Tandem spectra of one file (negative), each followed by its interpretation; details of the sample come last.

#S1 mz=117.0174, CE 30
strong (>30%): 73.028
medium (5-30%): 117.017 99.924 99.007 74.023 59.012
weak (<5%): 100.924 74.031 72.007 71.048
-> Reads as inorganic or metal-containing ion. This scan alone may not settle the call. (p = 0.78). Retention time: 391 s.

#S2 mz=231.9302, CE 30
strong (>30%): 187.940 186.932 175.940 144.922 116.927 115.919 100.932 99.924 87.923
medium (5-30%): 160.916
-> Reads as inorganic or metal-containing ion. (p = 0.80). Retention time: 393 s.

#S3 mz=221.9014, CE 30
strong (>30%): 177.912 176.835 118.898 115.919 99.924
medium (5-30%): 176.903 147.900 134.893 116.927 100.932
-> Reads as inorganic or metal-containing ion. (p = 0.80). Retention time: 393 s.

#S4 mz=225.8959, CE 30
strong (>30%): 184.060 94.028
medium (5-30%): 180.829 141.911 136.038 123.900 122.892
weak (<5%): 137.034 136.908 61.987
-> Reads as inorganic or metal-containing ion. (p = 0.80). Retention time: 396 s.

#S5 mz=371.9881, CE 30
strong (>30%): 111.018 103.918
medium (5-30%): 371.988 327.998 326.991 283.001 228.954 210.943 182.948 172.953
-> Reads as inorganic or metal-containing ion. (p = 0.80). Retention time: 399 s.

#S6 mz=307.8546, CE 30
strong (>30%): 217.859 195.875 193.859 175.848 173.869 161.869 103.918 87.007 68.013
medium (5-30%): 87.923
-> Reads as inorganic or metal-containing ion. (p = 0.80). Retention time: 401 s.

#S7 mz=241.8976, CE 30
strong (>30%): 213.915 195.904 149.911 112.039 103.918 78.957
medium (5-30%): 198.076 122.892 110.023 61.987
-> Reads as inorganic or metal-containing ion. This scan alone may not settle the call. (p = 0.78) The spectrum may be mixed. Retention time: 403 s.

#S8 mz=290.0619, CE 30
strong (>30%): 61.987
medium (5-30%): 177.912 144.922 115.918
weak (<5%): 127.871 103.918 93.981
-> Reads as inorganic or metal-containing ion. (p = 0.80). Retention time: 404 s.

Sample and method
Source: Homo sapiens
Preparation in this study: Cell extracts dried and redissolved in 50% acetonitrile; UPLC HSS T3 column, water/acetonitrile with 0.1% formic acid gradient; Q-Exactive Plus, positive and negative ESI separately, m/z 70-1050.
This injection: time: 72 h pyruvate deprivation; treatment: nicotinamide 10 mM for 6 h, then pyruvate deprivation; strain: RKO; genotype: SIRT3 knockdown (shSIRT3); material: colorectal cancer cells; method: negative mode, HSS T3 reversed phase
Data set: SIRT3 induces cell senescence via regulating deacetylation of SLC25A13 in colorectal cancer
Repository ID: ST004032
